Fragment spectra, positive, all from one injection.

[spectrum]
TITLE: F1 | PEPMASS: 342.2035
72.0832 [6]
84.0447 [10] = C4H6NO+
86.0966 [27] = C5H12N+
117.0322 [6]
119.0510 [4]
120.0801 [9]
123.0452 [5] = C7H7O2+
132.1024 [10] = C6H14NO2+
135.0444 [18] = C8H7O2+
136.0740 [7]
145.0292 [11] = C9H5O2+
147.0449 [31] = C9H7O2+
148.1130 [4]
163.0071 [6]
163.0392 [100] = C9H7O3+
164.0434 [6]
165.0033 [5]
183.1136 [36] = C9H15N2O2+
184.1193 [6]
185.1643 [4]
192.1030 [21] = C11H14NO2+
317.0591 [10]
Call: Best ion formula, uncertain: C16H28N3O5+. Another ion of the same compound would help confirm this. Confidence 0.59. Eluted at 205 s.

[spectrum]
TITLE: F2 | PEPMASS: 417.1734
127.0398 [2] = C6H7O3+
158.9978 [1]
175.0253 [1] = C6H7O6+
177.0088 [2]
185.0431 [2] = C6H10NaO5+
187.0609 [1] = C8H11O5+
201.0088 [1]
219.0175 [2]
273.1325 [4] = C11H22NaO6+
287.0755 [2] = C10H16NaO8+
289.0951 [2]
307.1065 [7]
325.1177 [2]
329.0859 [2] = C12H18NaO9+ (loss of C5H12O)
347.0967 [2] = C12H20NaO10+ (loss of C5H10)
349.1181 [2]
355.1741 [16] = C16H28NaO7+ (loss of CH2O3)
356.1765 [3]
357.1530 [5] = C15H26NaO8+ (loss of C2H4O2)
358.1559 [1]
399.1632 [2] = C17H28NaO9+ (loss of H2O)
417.1732 [100] = precursor
Call: [M+Na]+ of C17H30O10; a weak lead is CCCC(C)OC1OC(COC(=O)CC(C)(O)CC(=O)O)C(O)C(O)C1O or something close to it. Confidence 0.58. Eluted at 211 s.
Chance of each structure for C17H30O10 [M+Na]+: CCCC(C)OC1OC(COC(=O)CC(C)(O)CC(=O)O)C(O)C(O)C1O (0.58) | other (0.42)

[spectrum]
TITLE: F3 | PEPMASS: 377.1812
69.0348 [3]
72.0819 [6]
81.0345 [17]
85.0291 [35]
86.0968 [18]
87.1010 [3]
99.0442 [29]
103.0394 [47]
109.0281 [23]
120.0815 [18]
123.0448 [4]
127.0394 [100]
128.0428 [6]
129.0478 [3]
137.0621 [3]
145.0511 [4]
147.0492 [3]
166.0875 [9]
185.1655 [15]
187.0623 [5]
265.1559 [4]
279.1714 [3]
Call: Low-mass fragments fit 120.0815 C8H10N+, 103.0394 C4H7O3+, 86.0968 C5H12N+, 85.0291 C4H5O2+, 81.0345 C5H5O+, 72.0819 C4H10N+. Eluted at 216 s.

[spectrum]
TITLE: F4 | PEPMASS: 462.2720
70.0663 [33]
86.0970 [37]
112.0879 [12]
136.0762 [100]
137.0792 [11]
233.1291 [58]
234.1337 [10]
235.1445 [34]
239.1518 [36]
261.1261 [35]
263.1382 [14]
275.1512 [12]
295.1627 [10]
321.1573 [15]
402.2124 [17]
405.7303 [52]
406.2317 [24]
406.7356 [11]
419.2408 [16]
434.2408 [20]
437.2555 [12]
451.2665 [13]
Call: Neutral losses: C2H4 to 434.2408. Low-mass fragments fit 86.0970 C5H12N+, 70.0663 C4H8N+. Eluted at 222 s.

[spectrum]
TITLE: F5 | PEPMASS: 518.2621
86.0969 [100] = C5H12N+
87.1007 [8]
120.0826 [22]
123.0454 [5] = C7H7O2+
147.0450 [5] = C9H7O2+
157.1338 [41] = C8H17N2O+
166.0886 [20]
169.0579 [5]
212.1018 [14]
240.1018 [13]
279.1692 [5]
281.1869 [4] = C15H25N2O3+
325.1881 [56] = C15H25N4O4+
326.1921 [9]
353.1847 [5] = C16H25N4O5+
516.2308 [5]
Call: Likely formula C25H35N5O7 ([M+H]+, ion C25H36N5O7+). Likely class: Polypeptides. Confidence 0.88. Eluted at 228 s.

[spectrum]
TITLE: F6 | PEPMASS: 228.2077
72.0446 [8] = C3H6NO+
84.0824 [7]
86.0968 [88] = C5H12N+
87.0994 [6]
96.0832 [3]
98.0967 [11] = C6H12N+
98.9747 [4]
112.1143 [8]
113.0353 [9]
114.0422 [6]
114.0920 [45] = C6H12NO+
115.0438 [3]
115.0966 [5]
126.0917 [5] = C7H12NO+
144.0831 [6]
154.1601 [100] = C10H20N+ (loss of C2H6N2O)
155.0751 [4]
155.1635 [16]
170.1071 [4]
182.1552 [23] = C11H20NO+ (loss of CH6N2)
185.1090 [4]
199.1811 [12] = C11H23N2O+ (loss of CH3N)
Call: Best ion formula, uncertain: C12H26N3O+. Confidence 0.76. Eluted at 235 s.
Chance of each structure for C12H25N3O [M+H]+: 2-[1-(1-propylpiperidin-3-yl)ethylamino]acetamide, CCCN1CCCC(C(C)NCC(N)=O)C1 (0.13) | other (0.87)

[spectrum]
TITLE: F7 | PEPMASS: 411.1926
117.0352 [3]
120.0812 [4] = C8H10N+
145.0294 [43] = C9H5O2+
146.0279 [5]
147.0457 [44] = C9H7O2+ coumaroyl acylium
150.0647 [3]
177.0274 [4]
177.0552 [100] = C10H9O3+ feruloyl acylium
178.0569 [11]
218.1162 [7]
235.1441 [6] = C13H19N2O2+ from *NCCCCNC(=O)C=Cc1ccc(O)cc1
265.1525 [9]
284.0381 [4]
Call: Likely COc1cc(C=CC(=O)NCCCCNC(=O)C=Cc2ccc(O)cc2)ccc1O (C23H26N2O5, [M+H]+). Likely class: Cinnamic acids and derivatives. Confidence 0.71. Eluted at 246 s.
Chance of each structure for C23H26N2O5 [M+H]+: COc1cc(C=CC(=O)NCCCCNC(=O)C=Cc2ccc(O)cc2)ccc1O (0.71) | Coumaroyl feruloylputrescine, COc1cc(C=CC(=O)N(CCCCN)C(=O)C=Cc2ccc(O)cc2)ccc1O (0.04) | other (0.25)

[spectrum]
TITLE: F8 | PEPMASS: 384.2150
86.0975 [11] = C5H12N+
104.1072 [21] = C5H14NO+
105.1090 [3]
125.0006 [18] = C2H6O4P+
184.0737 [100] = C5H15NO4P+
185.0777 [4]
201.1494 [8] = C11H21O3+
202.1476 [3]
258.1094 [4]
366.2077 [3]
382.2541 [2]
384.2172 [7] = precursor
Call: Tentatively the lipid LPC 8:0 (C16H34NO7P, [M+H]+). Confidence 0.61. Eluted at 247 s.

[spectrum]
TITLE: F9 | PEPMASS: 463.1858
120.0807 [18] = C8H10N+
159.0938 [4]
268.1521 [3]
448.1574 [4]
463.1865 [100] = precursor
Call: Likely Diferuloyl putrescine, COc1cc(C=CC(=O)NCCCCNC(=O)C=Cc2ccc(O)c(OC)c2)ccc1O (C24H28N2O6, [M+Na]+). Likely class: Cinnamic acids and derivatives. Another ion of the same compound would help confirm this. Confidence 0.89. Eluted at 250 s.

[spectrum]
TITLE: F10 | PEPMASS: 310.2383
81.0691 [5]
156.0140 [6]
156.0759 [7]
163.0762 [6] = C10H11O2+
167.0300 [6]
192.1377 [12]
194.1561 [7] = C12H20NO+
263.0801 [18]
264.0866 [9]
264.1958 [7] = C16H26NO2+ (loss of C2H6O)
264.2344 [17] = C17H30NO+ (loss of CH2O2)
265.2339 [5]
292.2281 [100] = C18H30NO2+ (loss of H2O)
293.2335 [29]
294.2299 [7]
310.2387 [83] = precursor
Call: Best ion formula, uncertain: C18H32NO3+. The call may need more than this one scan. Confidence 0.61. Eluted at 256 s.

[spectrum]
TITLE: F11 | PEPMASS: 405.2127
81.0341 [15] = C5H5O+
85.0293 [22] = C4H5O2+
97.0296 [5] = C5H5O2+
99.0441 [48] = C5H7O2+
103.0397 [62] = C4H7O3+
109.0288 [36] = C6H5O2+
127.0399 [100] = C6H7O3+
145.0492 [5] = C6H9O4+
181.0899 [5]
187.0607 [8] = C8H11O5+
Call: Best ion formula, uncertain: C19H33O9+. Confidence 0.73. Eluted at 257 s.

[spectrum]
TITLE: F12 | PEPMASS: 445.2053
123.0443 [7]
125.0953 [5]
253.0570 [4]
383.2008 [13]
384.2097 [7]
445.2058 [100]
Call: Composition C19H34NaO10+; not identified further. A better scan would help confirm this. Eluted at 257 s.

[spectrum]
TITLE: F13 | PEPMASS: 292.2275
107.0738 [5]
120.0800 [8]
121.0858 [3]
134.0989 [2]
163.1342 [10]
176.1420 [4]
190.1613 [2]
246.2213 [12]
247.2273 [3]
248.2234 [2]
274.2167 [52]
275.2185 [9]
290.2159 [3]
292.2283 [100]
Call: Neutral losses: H2O to 274.2167, CH2O2 to 246.2213. Formula candidates: C18H30NO2+ (score 0.96, explains 39%). If right, neutral C18H29NO2, [M+H]+. Under C18H30NO2+: fragment formulas: 274.2167 C18H28NO+, 246.2213 C17H28N+. Eluted at 262 s.

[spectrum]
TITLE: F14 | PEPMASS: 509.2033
263.0822 [50] = C16H11N2O2+
264.0850 [6]
281.0930 [44] = C16H13N2O3+
282.0962 [4]
291.0789 [19] = C17H11N2O3+
292.0843 [5]
293.0825 [2]
309.0878 [99] = C17H13N2O4+
310.0899 [13]
311.0945 [2]
344.1382 [4]
362.1511 [100] = C21H20N3O3+
363.1535 [19]
364.1485 [4]
387.2104 [2]
390.1480 [7]
Call: Likely formula C26H28N4O7 ([M+H]+, ion C26H29N4O7+). Confidence 0.82. Eluted at 289 s.
Chance of each structure for C26H28N4O7 [M+H]+: CC(C)C(NC(=O)CN1C(=O)c2ccccc2N2C(=O)c3ccccc3C12)C(=O)NC(C(=O)O)C(C)O (in silico) (0.11) | CC(C)C(NC(=O)c1cc2c([nH]c3ccccc32)c(-c2ccc(CO)o2)n1)C(=O)NC(C(=O)O)C(C)O (in silico) (0.03) | other (0.86)

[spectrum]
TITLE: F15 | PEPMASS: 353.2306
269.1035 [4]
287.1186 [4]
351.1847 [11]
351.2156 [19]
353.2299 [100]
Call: Best ion formula, uncertain: C18H34NaO5+. Eluted at 289 s.

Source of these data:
Source given for the study: food metagenome
MS platform: maXis
Preparation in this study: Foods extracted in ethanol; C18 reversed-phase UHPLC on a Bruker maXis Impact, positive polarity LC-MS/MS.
Sample: material: food; dose: 1x dilution; method: C18 RP-UHPLC, positive mode, maXis Impact; extract: ethanol
Dataset: FOOD Project - Plate 1
Keywords: Global FoodOmics, plate_1, simple and complex
Repository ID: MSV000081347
